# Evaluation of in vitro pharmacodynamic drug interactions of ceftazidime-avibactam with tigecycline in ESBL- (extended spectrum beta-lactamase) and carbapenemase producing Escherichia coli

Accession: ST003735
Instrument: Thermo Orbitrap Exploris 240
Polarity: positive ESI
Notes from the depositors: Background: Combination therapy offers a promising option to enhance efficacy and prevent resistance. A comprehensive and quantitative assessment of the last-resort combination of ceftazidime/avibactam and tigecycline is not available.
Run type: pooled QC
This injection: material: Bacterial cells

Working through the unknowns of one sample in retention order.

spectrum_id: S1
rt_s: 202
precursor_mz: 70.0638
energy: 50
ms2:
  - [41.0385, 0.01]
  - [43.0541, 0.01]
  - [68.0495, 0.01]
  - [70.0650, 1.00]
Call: Best ion formula, uncertain: C4H8N+. (p = 0.88).
Fragment ions: m/z 70.0650 C4H8N+ (precursor); m/z 43.0541 C3H7+ (HCN lost); m/z 41.0385 C3H5+ (CH3N lost)

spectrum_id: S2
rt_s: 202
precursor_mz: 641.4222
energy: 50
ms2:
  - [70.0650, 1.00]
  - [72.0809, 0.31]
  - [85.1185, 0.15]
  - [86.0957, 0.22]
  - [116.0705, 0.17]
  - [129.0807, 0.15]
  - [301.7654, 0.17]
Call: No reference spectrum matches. Formula: undetermined. By mass alone: 116.0705 C5H10NO2+, 72.0809 C4H10N+, 70.0650 C4H8N+. Often a marker: 70.0650 (proline immonium); isomers are possible.

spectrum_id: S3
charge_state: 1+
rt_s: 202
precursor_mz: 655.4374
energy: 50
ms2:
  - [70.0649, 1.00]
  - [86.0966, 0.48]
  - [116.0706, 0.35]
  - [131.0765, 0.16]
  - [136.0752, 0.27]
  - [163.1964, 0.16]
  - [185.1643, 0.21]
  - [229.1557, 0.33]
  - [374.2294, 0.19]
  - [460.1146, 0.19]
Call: Best ion formula, uncertain: C32H59N6O8+. Another ion of the same compound would help confirm this. (p = 0.70).
Fragment ions: m/z 185.1643 C10H21N2O+; m/z 136.0752 C8H10NO+; m/z 116.0706 C5H10NO2+; m/z 86.0966 C5H12N+; m/z 70.0649 C4H8N+
